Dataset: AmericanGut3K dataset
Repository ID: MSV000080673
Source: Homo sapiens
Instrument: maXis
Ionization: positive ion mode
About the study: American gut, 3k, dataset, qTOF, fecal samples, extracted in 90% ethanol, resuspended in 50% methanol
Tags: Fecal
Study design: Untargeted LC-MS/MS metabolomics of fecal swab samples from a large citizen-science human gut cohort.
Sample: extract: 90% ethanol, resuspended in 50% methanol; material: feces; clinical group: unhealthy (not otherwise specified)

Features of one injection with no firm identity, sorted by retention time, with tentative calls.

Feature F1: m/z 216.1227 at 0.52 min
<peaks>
1. <83.051, 3>
2. <85.026, 2>
3. <101.058, 15>
4. <102.056, 1>
5. <116.070, 23> C5H10NO2+
6. <117.073, 1>
7. <133.047, 1>
8. <170.121, 2>
9. <172.130, 3>
10. <193.038, 1>
11. <197.764, 1>
12. <198.075, 1>
13. <198.113, 3> C10H16NO3+ (H2O lost)
14. <216.123, 100> C10H18NO4+ (precursor)
</peaks>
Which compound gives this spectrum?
Ion C10H18NO4+, likely [M+H]+ of C10H17NO4; structure open. Class: Carboxylic acids and derivatives.

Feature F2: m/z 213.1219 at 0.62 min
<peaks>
1. <84.079, 1>
2. <110.081, 1>
3. <116.070, 13> C5H10NO2+ (C5H7NO lost)
4. <125.070, 1> C6H9N2O+ (C4H8O2 lost)
5. <128.087, 1>
6. <144.068, 1>
7. <152.085, 1>
8. <166.029, 1>
9. <170.098, 1>
10. <191.071, 1>
11. <195.075, 2>
12. <201.116, 1>
13. <211.032, 1>
14. <213.122, 100> C10H17N2O3+ (precursor)
</peaks>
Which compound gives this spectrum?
Ion formula probably C10H17N2O3+. This scan alone may not settle the call.

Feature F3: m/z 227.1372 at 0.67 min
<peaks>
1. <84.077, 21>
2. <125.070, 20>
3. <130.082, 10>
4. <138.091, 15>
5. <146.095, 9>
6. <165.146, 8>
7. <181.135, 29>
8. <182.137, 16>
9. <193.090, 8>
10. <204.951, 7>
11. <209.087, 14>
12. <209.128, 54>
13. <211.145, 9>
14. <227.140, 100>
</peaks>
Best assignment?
Low-mass fragments fit 138.091 C8H12NO+.

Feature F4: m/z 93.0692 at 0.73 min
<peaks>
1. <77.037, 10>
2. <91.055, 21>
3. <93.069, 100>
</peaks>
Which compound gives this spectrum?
Ion formula C7H9+; adduct and structure open. Possibly formed in the source.

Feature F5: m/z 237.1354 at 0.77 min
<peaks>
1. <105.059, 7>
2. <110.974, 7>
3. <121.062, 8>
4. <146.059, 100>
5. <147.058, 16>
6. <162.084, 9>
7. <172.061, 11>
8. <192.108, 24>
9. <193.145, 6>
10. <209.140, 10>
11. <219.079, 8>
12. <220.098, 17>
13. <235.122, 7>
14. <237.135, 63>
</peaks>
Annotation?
Mass differences fit CO to 209.140.

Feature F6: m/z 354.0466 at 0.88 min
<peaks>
1. <113.014, 3>
2. <138.007, 3>
3. <155.038, 27> C5H7N4S+ (*Cc1csc(N=C(N)N)n1)
4. <156.045, 13>
5. <163.002, 3>
6. <173.047, 3>
7. <205.020, 100> C5H9N4OS2+ (*S(=O)Cc1csc(N=C(N)N)n1)
8. <206.021, 6>
9. <207.015, 5>
10. <275.074, 4> C8H15N6OS2+ (*N=C(N)CCS(=O)Cc1csc(N=C(N)N)n1)
11. <354.047, 8> C8H16N7O3S3+ (precursor)
</peaks>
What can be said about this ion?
[M+H]+ of C8H15N7O3S3, probably Famotidine sulfoxide, NC(N)=Nc1nc(CS(=O)CCC(N)=NS(N)(=O)=O)cs1. Class: Azoles.
Candidates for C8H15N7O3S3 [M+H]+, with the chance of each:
Famotidine sulfoxide, NC(N)=Nc1nc(CS(=O)CCC(N)=NS(N)(=O)=O)cs1, p=71%
other, p=29%

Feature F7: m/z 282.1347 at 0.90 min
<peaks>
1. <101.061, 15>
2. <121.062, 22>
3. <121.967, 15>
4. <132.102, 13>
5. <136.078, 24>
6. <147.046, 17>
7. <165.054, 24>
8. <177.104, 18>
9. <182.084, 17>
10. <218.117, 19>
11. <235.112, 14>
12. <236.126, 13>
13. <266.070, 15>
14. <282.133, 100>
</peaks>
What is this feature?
Ion formula probably C14H20NO5+. This ion alone may not settle the call.

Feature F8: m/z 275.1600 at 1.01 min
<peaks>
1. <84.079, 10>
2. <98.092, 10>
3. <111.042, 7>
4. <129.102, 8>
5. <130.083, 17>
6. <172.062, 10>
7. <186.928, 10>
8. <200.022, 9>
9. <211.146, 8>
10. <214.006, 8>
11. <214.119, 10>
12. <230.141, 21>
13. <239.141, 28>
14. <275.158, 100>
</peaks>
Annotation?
Ion formula probably C12H23N2O5+.

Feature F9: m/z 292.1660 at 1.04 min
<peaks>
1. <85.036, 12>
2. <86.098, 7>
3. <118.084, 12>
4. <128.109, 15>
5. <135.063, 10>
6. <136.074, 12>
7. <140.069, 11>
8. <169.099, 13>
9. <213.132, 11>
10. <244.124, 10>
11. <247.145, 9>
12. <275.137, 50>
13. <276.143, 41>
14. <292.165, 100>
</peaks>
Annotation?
Mass differences fit CH3NO to 247.145.

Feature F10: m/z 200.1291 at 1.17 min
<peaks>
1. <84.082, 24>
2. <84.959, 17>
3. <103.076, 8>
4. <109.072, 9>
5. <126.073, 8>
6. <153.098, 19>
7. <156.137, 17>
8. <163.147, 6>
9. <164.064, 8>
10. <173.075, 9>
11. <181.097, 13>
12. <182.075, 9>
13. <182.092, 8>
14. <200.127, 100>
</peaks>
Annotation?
Ion formula C10H18NO3+; adduct and structure open. This scan alone may not settle the call.

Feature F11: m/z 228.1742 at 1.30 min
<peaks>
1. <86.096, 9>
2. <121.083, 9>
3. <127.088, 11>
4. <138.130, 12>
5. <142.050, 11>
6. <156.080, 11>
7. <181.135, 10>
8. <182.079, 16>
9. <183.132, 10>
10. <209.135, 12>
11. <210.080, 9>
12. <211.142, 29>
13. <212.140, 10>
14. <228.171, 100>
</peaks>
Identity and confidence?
Low-mass fragments fit 156.080 C11H10N+.

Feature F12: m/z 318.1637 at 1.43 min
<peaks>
1. <86.097, 100> C5H12N+
2. <112.077, 10>
3. <135.068, 11> C8H9NO+•
4. <159.104, 11> C11H13N+•
5. <187.074, 11> C10H9N3O+•
6. <196.091, 10>
7. <201.122, 15>
8. <205.081, 32> C7H13N2O5+
9. <229.121, 25> C13H15N3O+•
10. <233.130, 15>
11. <234.131, 10>
12. <261.124, 44>
13. <301.055, 10>
14. <318.162, 29> C13H24N3O6+ (precursor)
</peaks>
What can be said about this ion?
Ion formula probably C13H24N3O6+. This spectrum alone may not be enough to confirm it.

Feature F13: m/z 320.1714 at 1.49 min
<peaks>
1. <86.097, 64> C5H12N+
2. <87.100, 9>
3. <112.078, 9>
4. <142.085, 14>
5. <170.026, 11>
6. <201.117, 10>
7. <203.050, 9>
8. <205.080, 35>
9. <216.101, 13> C13H14NO2+
10. <229.113, 19>
11. <261.123, 75> C14H17N2O3+ (CH5N3 lost)
12. <303.145, 12> C15H19N4O3+ (NH3 lost)
13. <318.167, 23>
14. <320.170, 100> C15H22N5O3+ (precursor)
</peaks>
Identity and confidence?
Ion formula probably C15H22N5O3+.
Candidates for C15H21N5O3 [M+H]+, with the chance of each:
N=C(N)NCCCC1NC(=O)C(Cc2ccc(O)cc2)NC1=O, p=14%
other, p=86%

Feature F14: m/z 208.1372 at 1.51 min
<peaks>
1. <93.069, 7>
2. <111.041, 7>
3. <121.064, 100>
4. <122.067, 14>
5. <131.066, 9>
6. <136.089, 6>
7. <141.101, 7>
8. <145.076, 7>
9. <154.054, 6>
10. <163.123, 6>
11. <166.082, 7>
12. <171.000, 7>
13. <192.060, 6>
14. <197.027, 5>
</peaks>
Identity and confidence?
No confident match or formula.

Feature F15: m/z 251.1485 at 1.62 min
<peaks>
1. <86.096, 4> C5H12N+
2. <110.070, 21> C5H8N3+
3. <111.073, 2>
4. <123.057, 2>
5. <133.066, 1>
6. <138.066, 4> C6H8N3O+
7. <166.060, 5> C7H8N3O2+ (C5H11N lost)
8. <167.119, 4>
9. <178.134, 11> C10H16N3+ (C2H3NO2 lost)
10. <195.113, 13> C10H15N2O2+ (C2H4N2 lost)
11. <218.115, 1>
12. <223.151, 6>
13. <234.127, 2>
14. <251.150, 100> C12H19N4O2+ (precursor)
</peaks>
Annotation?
Ion C12H19N4O2+, likely [M+H]+ of C12H18N4O2; structure open. Class: Carboxylic acids and derivatives.
Candidates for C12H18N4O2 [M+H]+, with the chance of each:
Cyclo(histidyl-leucyl), CC(C)CC1NC(=O)C(Cc2cnc[nH]2)NC1=O, p=26%
other, p=74%

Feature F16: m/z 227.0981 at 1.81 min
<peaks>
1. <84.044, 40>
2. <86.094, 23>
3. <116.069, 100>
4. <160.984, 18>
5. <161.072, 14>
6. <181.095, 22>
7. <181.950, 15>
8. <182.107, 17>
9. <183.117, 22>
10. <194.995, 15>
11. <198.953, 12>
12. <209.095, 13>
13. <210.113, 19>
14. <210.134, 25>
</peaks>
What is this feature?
Low-mass fragments fit 116.069 C5H10NO2+, 84.044 C4H6NO+. Possible markers: 84.044 (glutamate or glutamine fragment).

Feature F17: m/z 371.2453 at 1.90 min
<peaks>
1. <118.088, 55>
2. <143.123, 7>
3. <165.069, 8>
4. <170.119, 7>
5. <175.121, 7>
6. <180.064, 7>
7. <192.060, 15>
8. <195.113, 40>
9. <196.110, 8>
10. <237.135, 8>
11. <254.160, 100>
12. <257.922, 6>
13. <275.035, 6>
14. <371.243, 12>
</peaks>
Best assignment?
Not annotated.

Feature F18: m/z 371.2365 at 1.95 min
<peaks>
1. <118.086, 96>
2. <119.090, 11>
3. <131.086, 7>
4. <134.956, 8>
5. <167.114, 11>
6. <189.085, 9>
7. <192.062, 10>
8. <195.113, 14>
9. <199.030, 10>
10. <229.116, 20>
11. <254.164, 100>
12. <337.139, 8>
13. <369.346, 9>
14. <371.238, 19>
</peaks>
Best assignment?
Low-mass fragments fit 131.086 C10H11+, 118.086 C5H12NO2+.

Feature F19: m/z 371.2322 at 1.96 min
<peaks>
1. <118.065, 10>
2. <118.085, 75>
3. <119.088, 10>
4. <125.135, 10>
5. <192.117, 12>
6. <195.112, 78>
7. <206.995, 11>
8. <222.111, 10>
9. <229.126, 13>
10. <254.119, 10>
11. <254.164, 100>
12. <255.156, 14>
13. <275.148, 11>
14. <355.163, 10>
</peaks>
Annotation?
Low-mass fragments fit 118.085 C5H12NO2+, 118.065 C8H8N+.

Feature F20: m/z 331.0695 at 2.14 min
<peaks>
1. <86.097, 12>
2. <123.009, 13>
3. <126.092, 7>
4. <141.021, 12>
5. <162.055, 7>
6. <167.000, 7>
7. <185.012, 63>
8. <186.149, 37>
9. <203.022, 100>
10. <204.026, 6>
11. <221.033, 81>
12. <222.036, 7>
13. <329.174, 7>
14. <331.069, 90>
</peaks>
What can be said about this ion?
Mass differences fit C6H10O4 to 185.012. Low-mass fragments fit 86.097 C5H12N+.

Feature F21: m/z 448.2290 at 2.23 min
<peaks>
1. <116.070, 14> C5H10NO2+
2. <170.081, 19>
3. <198.112, 23>
4. <216.123, 61> C10H18NO4+
5. <221.128, 22>
6. <249.121, 37>
7. <269.148, 35>
8. <297.142, 20>
9. <364.184, 100>
10. <365.184, 17>
11. <394.201, 32>
12. <412.207, 24> C25H28F2NO2+ (2 H2O lost)
13. <430.215, 48> C25H30F2NO3+ (H2O lost)
14. <448.231, 48> C25H32F2NO4+ (precursor)
</peaks>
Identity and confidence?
Ion formula probably C25H32F2NO4+.

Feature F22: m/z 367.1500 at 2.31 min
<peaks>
1. <118.067, 13>
2. <130.065, 23> C9H8N+
3. <132.081, 14> C9H10N+
4. <144.082, 22>
5. <146.060, 28> C9H8NO+
6. <156.080, 13> C11H10N+
7. <188.071, 75>
8. <229.097, 60> C13H13N2O2+
9. <258.110, 14> C12H18O6+•
10. <276.131, 13>
11. <332.111, 29> C17H18NO6+ (H2O + NH3 lost)
12. <349.140, 100> C17H21N2O6+ (H2O lost)
13. <350.142, 24>
14. <367.150, 37> C17H23N2O7+ (precursor)
</peaks>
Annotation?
[M+H]+ of C17H22N2O7; probably 1-beta-D-Glucopyranosyl-L-tryptophan, NC(Cc1cn(C2OC(CO)C(O)C(O)C2O)c2ccccc12)C(=O)O or a near isomer.
Candidates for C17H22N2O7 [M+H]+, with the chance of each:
Tryptophan 2-C-mannoside, NC(Cc1c(C2OC(CO)C(O)C(O)C2O)[nH]c2ccccc12)C(=O)O, p=30%
1-beta-D-Glucopyranosyl-L-tryptophan, NC(Cc1cn(C2OC(CO)C(O)C(O)C2O)c2ccccc12)C(=O)O, p=22%
O=C(O)C1Cc2c([nH]c3ccccc23)C(C(O)C(O)C(O)C(O)CO)N1, p=3%
other, p=45%

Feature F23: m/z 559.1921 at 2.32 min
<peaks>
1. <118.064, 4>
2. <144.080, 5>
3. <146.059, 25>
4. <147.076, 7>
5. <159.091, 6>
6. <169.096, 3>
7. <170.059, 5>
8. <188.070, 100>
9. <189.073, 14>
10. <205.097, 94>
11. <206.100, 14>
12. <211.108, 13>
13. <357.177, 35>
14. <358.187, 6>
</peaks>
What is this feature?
Low-mass fragments fit 159.091 C10H11N2+, 147.076 C5H11N2O3+.

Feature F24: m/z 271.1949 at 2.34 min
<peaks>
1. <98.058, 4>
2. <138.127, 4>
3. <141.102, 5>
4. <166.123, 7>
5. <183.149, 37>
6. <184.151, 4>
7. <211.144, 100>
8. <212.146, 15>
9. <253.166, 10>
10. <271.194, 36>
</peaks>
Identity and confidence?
Ion C12H24N5O2+, likely [M+H]+ of C12H23N5O2; structure open. What was isolated is the M+1 isotope of that ion.

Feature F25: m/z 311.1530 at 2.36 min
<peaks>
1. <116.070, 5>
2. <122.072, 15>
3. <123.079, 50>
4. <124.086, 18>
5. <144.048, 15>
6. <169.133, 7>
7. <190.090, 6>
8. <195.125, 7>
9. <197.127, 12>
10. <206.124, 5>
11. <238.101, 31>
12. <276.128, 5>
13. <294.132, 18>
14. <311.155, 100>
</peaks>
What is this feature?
Low-mass fragments fit 169.133 C9H17N2O+, 116.070 C5H10NO2+.

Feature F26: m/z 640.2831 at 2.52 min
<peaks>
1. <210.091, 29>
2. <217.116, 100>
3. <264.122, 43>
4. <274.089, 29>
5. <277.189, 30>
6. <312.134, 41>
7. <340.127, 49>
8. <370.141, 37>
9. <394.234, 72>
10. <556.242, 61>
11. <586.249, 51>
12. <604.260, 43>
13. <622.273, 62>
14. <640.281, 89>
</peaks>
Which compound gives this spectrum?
Mass differences fit H2O to 622.273, 2 H2O to 604.260, 3 H2O to 586.249.

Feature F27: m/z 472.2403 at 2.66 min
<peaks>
1. <86.096, 98> C5H12N+
2. <89.059, 19> C4H9O2+
3. <116.069, 32>
4. <133.060, 19> C4H9N2O3+
5. <183.113, 29>
6. <199.106, 45> C7H13N5O2+•
7. <227.101, 33> C10H15N2O4+
8. <301.675, 100>
9. <302.176, 20> C18H24NO3+
10. <312.192, 68> C15H26N3O4+
11. <327.203, 22> C15H27N4O4+
12. <340.187, 90>
13. <341.192, 22>
14. <472.236, 28> C20H34N5O8+ (precursor)
</peaks>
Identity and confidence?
Ion formula C20H34N5O8+; adduct and structure open. This ion alone may not settle the call.

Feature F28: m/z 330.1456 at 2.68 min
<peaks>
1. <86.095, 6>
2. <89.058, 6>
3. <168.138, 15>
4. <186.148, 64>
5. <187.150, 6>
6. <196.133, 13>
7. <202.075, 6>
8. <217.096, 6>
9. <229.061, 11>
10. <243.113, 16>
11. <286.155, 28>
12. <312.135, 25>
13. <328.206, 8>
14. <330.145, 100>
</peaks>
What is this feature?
Ion formula probably C17H20N3O4+.

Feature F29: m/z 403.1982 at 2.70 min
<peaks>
1. <86.097, 16> C5H12N+
2. <169.073, 21> C8H11NO3+•
3. <177.115, 15>
4. <184.059, 16> C6H8N4O3+•
5. <217.097, 67> C12H13N2O2+
6. <227.083, 25>
7. <229.096, 60> C13H13N2O2+
8. <255.075, 70> C14H11N2O3+
9. <256.084, 17> C14H12N2O3+•
10. <351.201, 16>
11. <386.170, 100> C20H24N3O5+ (NH3 lost)
12. <387.171, 62>
13. <401.204, 25>
14. <403.198, 67> C20H27N4O5+ (precursor)
</peaks>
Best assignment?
Ion formula probably C20H27N4O5+.
